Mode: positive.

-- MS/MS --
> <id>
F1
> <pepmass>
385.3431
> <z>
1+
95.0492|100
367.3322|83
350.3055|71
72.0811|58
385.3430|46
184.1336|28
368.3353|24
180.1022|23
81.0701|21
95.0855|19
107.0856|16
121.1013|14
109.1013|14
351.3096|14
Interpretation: C22H45N2O3+; most likely C22H44N2O3 as [M+H]+. No structure assigned. A better scan would help confirm this. Retention time: 253 s.
Assigned peaks: 385.3430 C22H45N2O3+ (precursor) | 367.3322 C22H43N2O2+ | 350.3055 C22H40NO2+ | 184.1336 C10H18NO2+ | 180.1022 C10H14NO2+ | 121.1013 C9H13+ | 109.1013 C8H13+ | 107.0856 C8H11+ | 95.0855 C7H11+ | 95.0492 C6H7O+ | 81.0701 C6H9+ | 72.0811 C4H10N+

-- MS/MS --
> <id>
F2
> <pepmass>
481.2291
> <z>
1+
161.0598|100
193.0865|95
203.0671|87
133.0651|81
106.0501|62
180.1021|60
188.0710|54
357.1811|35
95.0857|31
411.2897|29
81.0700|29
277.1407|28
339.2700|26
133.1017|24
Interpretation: Best ion formula, uncertain: C22H33N4O8+. This spectrum alone may not be enough to confirm it. Retention time: 256 s.
Assigned peaks: 357.1811 C20H25N2O4+ | 277.1407 C11H21N2O6+ | 203.0671 C7H11N2O5+ | 193.0865 C11H13O3+ | 188.0710 C11H10NO2+ | 180.1021 C10H14NO2+ | 161.0598 C10H9O2+ | 133.1017 C10H13+ | 133.0651 C9H9O+ | 106.0501 C3H8NO3+ | 95.0857 C7H11+ | 81.0700 C6H9+

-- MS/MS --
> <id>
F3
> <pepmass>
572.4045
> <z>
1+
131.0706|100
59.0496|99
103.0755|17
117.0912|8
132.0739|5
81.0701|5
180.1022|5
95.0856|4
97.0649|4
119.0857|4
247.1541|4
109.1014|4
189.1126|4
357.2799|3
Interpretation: Low-mass fragments fit 131.0706 C6H11O3+, 117.0912 C6H13O2+, 103.0755 C5H11O2+, 59.0496 C3H7O+. No confident formula. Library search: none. Retention time: 258 s.

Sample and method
Organism or sample type: Homo sapiens
Mass spectrometer: Q Exactive
Study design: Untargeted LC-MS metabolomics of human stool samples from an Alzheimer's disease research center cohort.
This injection: material: stool
Dataset: U19 Stanford ADRC Samples
